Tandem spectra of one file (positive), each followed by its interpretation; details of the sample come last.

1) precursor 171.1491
89.0714, Intensität 100 <C3H9N2O+ (loss of C6H10)>
171.1492, Intensität 86 <C9H19N2O+ precursor>
72.0450, Intensität 83 <C3H6NO+ (loss of C6H13N)>
83.0862, Intensität 25 <C6H11+ (loss of C3H8N2O)>
100.1123, Intensität 12 <C6H14N+ (loss of C3H5NO)>
55.0550, Intensität 10 <C4H7+>
96.1252, Intensität 2
156.0930, Intensität 2
141.0494, Intensität 2
69.0705, Intensität 2
Result: Ion C9H19N2O+, likely [M+H]+ of C9H18N2O; structure open. Retention 348 s.
Possible structures for C9H18N2O [M+H]+ (probability): 3-Cyclohexyl-1,1-dimethylurea, CN(C)C(=O)NC1CCCCC1: 28%; not listed: 72%

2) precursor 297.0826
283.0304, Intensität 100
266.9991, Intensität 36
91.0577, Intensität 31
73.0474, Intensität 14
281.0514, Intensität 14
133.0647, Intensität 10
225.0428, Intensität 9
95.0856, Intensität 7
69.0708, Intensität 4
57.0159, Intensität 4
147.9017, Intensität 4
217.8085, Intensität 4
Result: Probably not a sample metabolite as such: iron adduct ion, FeC10H25O4S+. Retention 350 s.

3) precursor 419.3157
71.0862, Intensität 100 <C5H11+>
149.0233, Intensität 74 <C8H5O3+>
85.1017, Intensität 49 <C6H13+>
57.0705, Intensität 48 <C4H9+>
209.2317, Intensität 5
Result: Ion C26H43O4+, likely [M+H]+ of C26H42O4; structure open. Class: Benzene and substituted derivatives. Retention 351 s.
Possible structures for C26H42O4 [M+H]+ (probability): Diisononyl phthalate, CC(C)CCCCCCOC(=O)c1ccccc1C(=O)OCCCCCCC(C)C: 30%; Bis(3,5,5-trimethylhexyl) phthalate, CC(CCOC(=O)c1ccccc1C(=O)OCCC(C)CC(C)(C)C)CC(C)(C)C: 5%; bis(2,4-dimethylheptyl) benzene-1,2-dicarboxylate, CCCC(C)CC(C)COC(=O)c1ccccc1C(=O)OCC(C)CC(C)CCC: 3%; not listed: 62%

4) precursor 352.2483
74.0971, Intensität 100 <C4H12N+>
57.0707, Intensität 12 <C4H9+>
81.0190, Intensität 12 <CH5O4+>
94.0268, Intensität 8
224.2311, Intensität 4
236.1618, Intensität 4
136.0731, Intensität 3
150.0886, Intensität 3
108.0420, Intensität 2
311.1848, Intensität 2
221.9931, Intensität 2
192.1349, Intensität 1
80.9039, Intensität 1
Result: Best ion formula, uncertain: C20H34NO4+. Retention 351 s.

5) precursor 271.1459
159.0207, Intensität 100 <C6H8O3P+>
57.0706, Intensität 40 <C4H9+>
215.0827, Intensität 15 <C10H16O3P+ (loss of C4H8)>
95.0492, Intensität 7
221.0221, Intensität 6
220.9960, Intensität 4
91.0548, Intensität 4
147.1163, Intensität 3
189.0562, Intensität 2
62.0453, Intensität 2
Result: Ion C14H24O3P+, likely [M+H]+ of C14H23O3P; structure open. Class: Benzene and substituted derivatives. Retention 352 s.
Possible structures for C14H23O3P [M+H]+ (probability): (2,4-ditert-butylphenyl) dihydrogen phosphite, CC(C)(C)c1ccc(OP(O)O)c(C(C)(C)C)c1: 36%; not listed: 64%

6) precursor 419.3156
71.0862, Intensität 100 <C5H11+>
149.0232, Intensität 89 <C8H5O3+>
57.0706, Intensität 59 <C4H9+>
85.1016, Intensität 46 <C6H13+>
218.2787, Intensität 45
303.3203, Intensität 10
97.0646, Intensität 7 <C6H9O+>
355.9236, Intensität 5
Result: Ion C26H43O4+, likely [M+H]+ of C26H42O4; structure open. Class: Benzene and substituted derivatives. Retention 356 s.
Possible structures for C26H42O4 [M+H]+ (probability): Diisononyl phthalate, CC(C)CCCCCCOC(=O)c1ccccc1C(=O)OCCCCCCC(C)C: 30%; Bis(3,5,5-trimethylhexyl) phthalate, CC(CCOC(=O)c1ccccc1C(=O)OCCC(C)CC(C)(C)C)CC(C)(C)C: 5%; bis(2,4-dimethylheptyl) benzene-1,2-dicarboxylate, CCCC(C)CC(C)COC(=O)c1ccccc1C(=O)OCC(C)CC(C)CCC: 3%; not listed: 62%

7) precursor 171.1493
89.0715, Intensität 100 <C3H9N2O+ (loss of C6H10)>
171.1490, Intensität 92 <C9H19N2O+ precursor>
72.0450, Intensität 91 <C3H6NO+ (loss of C6H13N)>
83.0860, Intensität 25 <C6H11+ (loss of C3H8N2O)>
100.1125, Intensität 14 <C6H14N+ (loss of C3H5NO)>
55.0549, Intensität 13 <C4H7+>
Result: Ion C9H19N2O+, likely [M+H]+ of C9H18N2O; structure open. Retention 359 s.
Possible structures for C9H18N2O [M+H]+ (probability): 3-Cyclohexyl-1,1-dimethylurea, CN(C)C(=O)NC1CCCCC1: 28%; not listed: 72%

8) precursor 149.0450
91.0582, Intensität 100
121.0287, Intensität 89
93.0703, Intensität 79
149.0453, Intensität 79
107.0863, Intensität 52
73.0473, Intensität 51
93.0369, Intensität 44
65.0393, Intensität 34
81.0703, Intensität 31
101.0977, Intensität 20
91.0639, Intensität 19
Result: No confident formula. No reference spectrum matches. Retention 359 s.

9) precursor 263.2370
81.0704, Intensität 100 <C6H9+>
95.0859, Intensität 97 <C7H11+>
67.0549, Intensität 72 <C5H7+>
109.1015, Intensität 64 <C8H13+>
263.2368, Intensität 50 <C18H31O+ precursor>
123.1169, Intensität 25 <C9H15+>
245.2269, Intensität 25 <C18H29+ (loss of H2O)>
121.1016, Intensität 19 <C9H13+>
93.0704, Intensität 18 <C7H9+>
69.0705, Intensität 16 <C5H9+>
133.1009, Intensität 14 <C10H13+>
57.0705, Intensität 13 <C4H9+>
107.0858, Intensität 13 <C8H11+>
83.0860, Intensität 13 <C6H11+>
137.1327, Intensität 11 <C10H17+>
119.0855, Intensität 11 <C9H11+>
135.1165, Intensität 11 <C10H15+>
79.0546, Intensität 10 <C6H7+>
161.1322, Intensität 10 <C12H17+>
147.1166, Intensität 10 <C11H15+>
149.1324, Intensität 10 <C11H17+>
163.1485, Intensität 9 <C12H19+>
151.1479, Intensität 9 <C11H19+>
97.1016, Intensität 8 <C7H13+>
175.1476, Intensität 8 <C13H19+ (loss of C5H12O)>
55.0549, Intensität 8 <C4H7+>
91.0545, Intensität 8 <C7H7+>
71.0860, Intensität 7 <C5H11+>
Result: Ion formula C18H31O+; adduct and structure open. Class: Fatty Acyls. Retention 364 s.

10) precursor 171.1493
89.0714, Intensität 100 <C3H9N2O+ (loss of C6H10)>
171.1492, Intensität 82 <C9H19N2O+ precursor>
72.0450, Intensität 82 <C3H6NO+ (loss of C6H13N)>
83.0862, Intensität 27 <C6H11+ (loss of C3H8N2O)>
100.1123, Intensität 19 <C6H14N+ (loss of C3H5NO)>
55.0550, Intensität 10 <C4H7+>
69.0704, Intensität 4
Result: Ion C9H19N2O+, likely [M+H]+ of C9H18N2O; structure open. Retention 364 s.
Possible structures for C9H18N2O [M+H]+ (probability): 3-Cyclohexyl-1,1-dimethylurea, CN(C)C(=O)NC1CCCCC1: 28%; not listed: 72%

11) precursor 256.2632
256.2634, Intensität 100 <C16H34NO+ precursor>
88.0762, Intensität 15 <C4H10NO+>
57.0706, Intensität 10 <C4H9+>
102.0916, Intensität 9 <C5H12NO+>
71.0861, Intensität 4 <C5H11+>
74.0604, Intensität 4 <C3H8NO+>
116.1076, Intensität 4 <C6H14NO+>
69.0704, Intensität 2 <C5H9+>
83.0861, Intensität 2 <C6H11+>
130.1230, Intensität 1 <C7H16NO+>
64.0675, Intensität 1
64.0642, Intensität 1
85.1017, Intensität 1 <C6H13+>
97.1016, Intensität 1 <C7H13+>
183.0730, Intensität 1
55.0549, Intensität 1 <C4H7+>
173.0854, Intensität 1
54.9159, Intensität 1
Result: Likely Palmitamide, CCCCCCCCCCCCCCCC(N)=O or a close isomer (C16H33NO, [M+H]+). Class: Fatty Acyls. Retention 369 s.
Possible structures for C16H33NO [M+H]+ (probability): Palmitamide, CCCCCCCCCCCCCCCC(N)=O: 88%; not listed: 12%

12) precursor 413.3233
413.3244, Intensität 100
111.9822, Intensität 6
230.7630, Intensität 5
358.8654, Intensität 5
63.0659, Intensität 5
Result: Ion formula C22H46NaO5+; adduct and structure open. Another ion of the same compound would help confirm this. Retention 371 s.

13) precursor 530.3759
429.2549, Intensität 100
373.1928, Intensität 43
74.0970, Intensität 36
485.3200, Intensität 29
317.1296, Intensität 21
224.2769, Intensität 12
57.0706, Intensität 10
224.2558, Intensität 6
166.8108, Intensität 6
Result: Losses from the precursor: C2H7N to 485.3200. Low-mass fragments fit 74.0970 C4H12N+. No confident formula. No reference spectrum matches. Retention 390 s.

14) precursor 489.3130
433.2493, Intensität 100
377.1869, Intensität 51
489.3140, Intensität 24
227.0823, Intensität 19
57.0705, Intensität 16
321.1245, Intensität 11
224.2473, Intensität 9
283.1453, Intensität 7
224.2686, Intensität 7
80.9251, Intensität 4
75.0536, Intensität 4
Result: Ion C29H46O4P+, likely [M+H]+ of C29H45O4P; structure open. Retention 400 s.

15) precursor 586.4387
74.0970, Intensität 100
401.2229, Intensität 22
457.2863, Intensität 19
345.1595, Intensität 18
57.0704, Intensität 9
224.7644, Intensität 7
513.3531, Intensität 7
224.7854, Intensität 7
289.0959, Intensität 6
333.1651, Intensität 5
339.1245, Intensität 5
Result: Low-mass fragments fit 74.0970 C4H12N+, 57.0704 C4H9+. No confident formula. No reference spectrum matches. Retention 402 s.

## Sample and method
The study covers: Botrytis cinerea, Bacillus subtilis
Instrument: Q Exactive HF
Study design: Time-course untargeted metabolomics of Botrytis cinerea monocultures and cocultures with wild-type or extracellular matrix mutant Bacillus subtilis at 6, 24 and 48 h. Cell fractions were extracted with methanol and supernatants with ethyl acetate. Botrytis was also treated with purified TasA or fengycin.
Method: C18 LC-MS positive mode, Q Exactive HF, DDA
Data set: Botrytis-Bacillus - Interaction
Tags: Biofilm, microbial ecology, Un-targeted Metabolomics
